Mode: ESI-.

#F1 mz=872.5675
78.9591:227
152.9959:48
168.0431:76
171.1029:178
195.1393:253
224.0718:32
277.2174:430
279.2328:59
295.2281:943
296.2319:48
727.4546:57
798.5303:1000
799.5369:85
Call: Probably PC 36:4;O2, C44H80NO10P, as [M+CH3COO]-. Estimated probability 0.84. Collision energy 27.5.
Peaks: 78.9591 O3P-; 152.9959 C3H6O5P-; 168.0431 C4H11NO4P-; 171.1029 C9H15O3-; 195.1393 C12H19O2-; 277.2174 C18H29O2-; 279.2328 C18H31O2-; 295.2281 C18H31O3-; 727.4546 C39H68O10P-; 798.5303 C43H77NO10P- (loss of C3H6O2)

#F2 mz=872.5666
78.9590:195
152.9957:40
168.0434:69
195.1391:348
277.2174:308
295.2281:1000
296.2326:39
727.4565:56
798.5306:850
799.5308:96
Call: Probably PC 36:4;O2, C44H80NO10P, as [M+CH3COO]-. Estimated probability 0.84. Collision energy 27.5.
Peaks: 78.9590 O3P-; 152.9957 C3H6O5P-; 168.0434 C4H11NO4P-; 195.1391 C12H19O2-; 277.2174 C18H29O2-; 295.2281 C18H31O3-; 727.4565 C39H68O10P-; 798.5306 C43H77NO10P- (loss of C3H6O2)

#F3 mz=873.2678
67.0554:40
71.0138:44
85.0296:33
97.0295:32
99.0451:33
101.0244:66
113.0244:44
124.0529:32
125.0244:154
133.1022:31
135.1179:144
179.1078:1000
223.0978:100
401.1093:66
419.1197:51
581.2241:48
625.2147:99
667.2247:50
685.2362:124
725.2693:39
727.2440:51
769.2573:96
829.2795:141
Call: Best ion formula, uncertain: C38H49O23-. Estimated probability 0.59. Collision energy 27.5.
Peaks: 67.0554 C5H7-; 71.0138 C3H3O2-; 101.0244 C4H5O3-; 113.0244 C5H5O3-; 125.0244 C6H5O3-; 135.1179 C10H15-; 179.1078 C11H15O2-; 223.0978 C12H15O4-; 401.1093 C17H21O11-; 419.1197 C17H23O12-; 581.2241 C28H37O13-; 625.2147 C29H37O15-; 667.2247 C31H39O16-; 685.2362 C31H41O17-; 727.2440 C33H43O18-; 769.2573 C35H45O19-; 829.2795 C37H49O21- (loss of CO2)

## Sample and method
Study organism: Glycine max
Acquired on: Q Exactive
Study: Reference metabolome of Glycine max, several tissues, redundant spectra removed
